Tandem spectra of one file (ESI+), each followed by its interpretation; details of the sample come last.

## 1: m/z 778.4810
89.0594	28	C4H9O2+
125.0921	11
143.9887	7
159.1051	9
199.9454	7
215.1281	100	C11H19O4+
216.1280	16
259.1514	29
265.1671	9
303.1807	8	C15H27O6+
330.1975	7
334.1289	7	C17H20NO6+
373.2409	8
407.1864	7	C25H27O5+
469.1545	7
518.5791	7
565.8890	8
622.0325	8
743.4314	9
764.8412	7
776.8193	7
778.4791	99	precursor
Interpretation: C35H72NO17+; most likely C35H68O17 as [M+NH4]+. No structure assigned. A better scan would help confirm this. Observed at 4.0 min.
Possible structures for C35H68O17 [M+NH4]+ (probability): O=C(O)CCCCCCCC(=O)OCCOCCOCCOCCOCCOCCOCCOCCOCCOCCOCCOCCOCCO (in silico) (17%); other (83%)

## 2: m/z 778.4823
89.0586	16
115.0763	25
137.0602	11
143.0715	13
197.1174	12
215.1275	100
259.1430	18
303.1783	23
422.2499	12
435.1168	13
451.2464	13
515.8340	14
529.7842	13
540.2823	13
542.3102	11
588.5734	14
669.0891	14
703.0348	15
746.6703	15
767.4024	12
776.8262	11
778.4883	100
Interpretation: Fragments with one fitting formula: 137.0602 C8H9O2+, 89.0586 C4H9O2+. Commonly read as 89.0586 (polyethylene glycol unit), though other structures fit. Observed at 4.0 min.

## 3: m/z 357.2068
82.0733	9
95.0824	9
121.0651	29	C8H9O+
133.1018	17
135.0775	12
147.0831	8
159.0808	7	C11H11O+
173.0952	10	C12H13O+
241.1674	8
253.1612	14
265.1551	22
267.1768	16
293.1903	23	C21H25O+ (loss of CH2O2 + H2O)
311.1970	21
312.1969	8
339.1949	100	C22H27O3+ (loss of H2O)
339.2440	7
340.1995	9
341.2046	8
355.1686	19
355.2393	7
357.2018	10	precursor
Interpretation: C22H29O4+; most likely C22H28O4 as [M+H]+. No structure assigned. Observed at 4.1 min.
Possible structures for C22H28O4 [M+H]+ (probability): CC1CC2C3CCC4=CC(=O)C=CC4(C)C34OC4CC2(C)C1C(=O)CO (38%); CC12CCC3C4CCC(=O)C=C4C(CO)CC3C1CCC21C=CC(=O)O1 (3%); other (59%)

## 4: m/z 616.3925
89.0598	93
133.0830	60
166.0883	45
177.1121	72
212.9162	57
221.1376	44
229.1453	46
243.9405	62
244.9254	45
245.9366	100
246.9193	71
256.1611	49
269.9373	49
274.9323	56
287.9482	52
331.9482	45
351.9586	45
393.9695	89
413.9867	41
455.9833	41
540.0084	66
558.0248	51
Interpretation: Best ion formula, uncertain: C28H58NO13+. A better scan would help confirm this. Some main peaks are unassigned, so the spectrum may be mixed. Observed at 4.1 min.

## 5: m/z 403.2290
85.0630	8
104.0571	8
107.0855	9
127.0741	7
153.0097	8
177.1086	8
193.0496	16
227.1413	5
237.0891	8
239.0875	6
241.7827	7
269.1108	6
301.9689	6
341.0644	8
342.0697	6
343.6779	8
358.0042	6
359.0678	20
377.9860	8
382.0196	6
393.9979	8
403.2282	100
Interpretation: Best ion formula, uncertain: C24H35O3S+. A better scan would help confirm this. Observed at 4.2 min.

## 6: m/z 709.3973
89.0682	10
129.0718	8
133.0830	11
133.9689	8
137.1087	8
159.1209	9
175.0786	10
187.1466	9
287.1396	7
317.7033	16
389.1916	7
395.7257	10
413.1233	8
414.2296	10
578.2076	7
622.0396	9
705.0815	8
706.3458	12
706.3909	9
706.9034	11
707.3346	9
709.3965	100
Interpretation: Best ion formula, uncertain: C32H62NaO15+. Another ion of the same compound would help confirm this. Observed at 4.2 min.

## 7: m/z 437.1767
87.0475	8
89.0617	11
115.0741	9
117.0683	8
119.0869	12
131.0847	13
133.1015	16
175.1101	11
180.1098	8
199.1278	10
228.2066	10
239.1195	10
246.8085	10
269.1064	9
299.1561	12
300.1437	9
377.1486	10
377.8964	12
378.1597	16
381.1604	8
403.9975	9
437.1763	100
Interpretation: Best ion formula, uncertain: C20H30NaO9+. A better scan would help confirm this. Observed at 4.2 min.

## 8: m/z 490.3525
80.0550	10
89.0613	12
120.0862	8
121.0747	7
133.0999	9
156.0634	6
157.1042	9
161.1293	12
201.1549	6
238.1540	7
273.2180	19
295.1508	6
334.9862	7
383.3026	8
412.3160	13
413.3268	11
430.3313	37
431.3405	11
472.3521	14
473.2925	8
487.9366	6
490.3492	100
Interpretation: Best ion formula, uncertain: C29H48NO5+. Observed at 4.2 min.

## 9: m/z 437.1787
87.0421	2
102.0687	2
117.0710	2
131.0850	3	C10H11+
142.0782	2	C11H10+•
147.1177	1
150.1007	1
159.1177	2
175.1134	7
188.1022	2
235.1334	18	C14H19O3+
236.1379	3
259.1617	1
312.2347	1
317.1354	6	C16H22NaO5+
377.1582	17
378.1602	6
379.2159	1
393.9378	1
419.2536	2
435.2838	2
437.1776	100	precursor
Interpretation: Best ion formula, uncertain: C20H30NaO9+. Observed at 4.2 min.

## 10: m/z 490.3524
121.0632	5
142.9821	5
147.1158	6	C11H15+
161.1316	21	C12H17+
163.0251	5	C8H5NO3+•
165.0866	6
175.1090	6
255.2122	15
273.2199	30	C19H29O+
383.2227	5
383.2961	23
384.2974	8
412.3158	17
413.3290	5	C27H43NO2+•
428.3168	5	C27H42NO3+ (loss of C2H6O2)
430.3311	48	C27H44NO3+ (loss of C2H4O2)
430.4525	5
431.3356	22
443.3313	5
472.3408	11	C29H46NO4+ (loss of H2O)
488.3096	5
490.3508	100	precursor
Interpretation: C29H48NO5+; most likely C29H47NO5 as [M+H]+. No structure assigned. Class: Steroids and steroid derivatives. Observed at 4.2 min.
Possible structures for C29H47NO5 [M+H]+ (probability): CC(=O)OC1CC(CO)CNC12OC1CC3C4CCC5CC(O)CCC5(C)C4CCC3(C)C1C2C (in silico) (15%); CC(=O)OC1CCC2(C)C(CCC3C2CCC2(C)C3CC3OC4(NCC(CO)CC4O)C(C)C32)C1 (in silico) (3%); other (82%)

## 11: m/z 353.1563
89.0601	3	C4H9O2+
93.0705	4	C7H9+
117.0716	8
121.1017	5	C9H13+
133.0989	5
143.0842	6
151.1114	14	C10H15O+
159.1143	5
175.1044	4
199.9732	3
233.1166	8	C14H17O3+
235.1016	4
235.1306	37	C12H20NaO3+
247.1330	4	C15H19O3+
293.1374	6	C16H21O5+ (loss of H5NaO2)
296.1574	4
308.9947	4
327.1446	4
335.2727	4
351.1709	5
351.2072	7
353.1576	100	precursor
Interpretation: Best ion formula, uncertain: C16H26NaO7+. Observed at 4.2 min.

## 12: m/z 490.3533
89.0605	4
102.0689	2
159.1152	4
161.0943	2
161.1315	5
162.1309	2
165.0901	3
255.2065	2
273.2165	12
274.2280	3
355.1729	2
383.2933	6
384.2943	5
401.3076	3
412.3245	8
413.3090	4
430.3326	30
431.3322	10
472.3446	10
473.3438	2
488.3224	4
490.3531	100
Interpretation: Composition C29H48NO5+; not identified further. A better scan would help confirm this. Observed at 4.3 min.

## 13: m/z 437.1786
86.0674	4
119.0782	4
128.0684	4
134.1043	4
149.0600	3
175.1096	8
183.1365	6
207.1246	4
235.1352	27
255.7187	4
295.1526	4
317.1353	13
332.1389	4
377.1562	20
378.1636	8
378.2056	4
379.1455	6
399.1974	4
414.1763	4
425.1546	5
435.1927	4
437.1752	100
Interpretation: Best ion formula, uncertain: C20H30NaO9+. A better scan would help confirm this. Observed at 4.3 min.

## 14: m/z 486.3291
80.0570	6
133.0853	5
143.1066	100	C8H15O2+
144.1111	16
161.1321	13	C12H17+
174.1396	6
177.1140	8
241.1093	5
249.1268	5	C18H17O+
273.2217	24
293.1918	6
303.9205	7
382.3855	5
412.3135	10
430.3380	21
444.6955	6
469.2971	21	C22H45O10+ (loss of NH3)
471.3618	6
472.3265	8
472.3502	8
484.2870	6
486.3260	28	precursor
Interpretation: C22H48NO10+; most likely C22H44O10 as [M+NH4]+. No structure assigned. A better scan would help confirm this. Observed at 4.3 min.
Possible structures for C22H44O10 [M+NH4]+ (probability): CCCCCC(=O)OCCOCCOCCOCCOCCOCCOCCOCCO (37%); other (63%)

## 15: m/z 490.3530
121.0654	3	C8H9O+
135.0821	3
147.1158	3	C11H15+
154.1142	4
161.1303	10
162.1337	4
164.1067	3	C10H14NO+
166.0951	3
255.2113	6	C19H27+
271.2017	5
273.2225	17
274.2239	3
383.2993	10
401.3085	5	C29H39N+•
411.2960	4	C23H41NO5+•
412.3215	13	C27H42NO2+ (loss of C2H6O3)
413.3209	6
428.3173	4	C27H42NO3+ (loss of C2H6O2)
430.3311	35	C27H44NO3+ (loss of C2H4O2)
431.3341	22
472.3416	14	C29H46NO4+ (loss of H2O)
490.3500	100	precursor
Interpretation: Best ion formula, uncertain: C29H48NO5+. A better scan would help confirm this. Observed at 4.3 min.

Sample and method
Species: Homo sapiens
Instrument: maXis impact HD
Method: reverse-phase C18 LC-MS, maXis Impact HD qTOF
Material: stool (fecal swab)
Extract: 90% ethanol-water
Project: American Gut Phase 1 - Metabolomics
